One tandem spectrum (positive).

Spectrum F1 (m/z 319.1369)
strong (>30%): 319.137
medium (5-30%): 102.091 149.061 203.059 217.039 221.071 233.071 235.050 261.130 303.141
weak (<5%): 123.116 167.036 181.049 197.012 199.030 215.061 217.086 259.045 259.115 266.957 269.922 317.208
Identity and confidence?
Mass differences fit C2H4O2 to 259.115. Main product ions: 261.130 C10H22NaO6+, 181.049 C9H9O4+, 167.036 C8H7O4+, 149.061 C9H9O2+. Best ion formula, uncertain: C12H24NaO8+. tR 2.2 min.

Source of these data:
Sample origin: Homo sapiens
Mass spectrometer: impact
Clinical group: healthy
Extract: methanol-water (1:1)
Method: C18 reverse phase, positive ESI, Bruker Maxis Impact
Material: feces
Project: SEED Grants - - Fecal
Tags: GNPS, SEED Grants, Metabolomics, Fecal
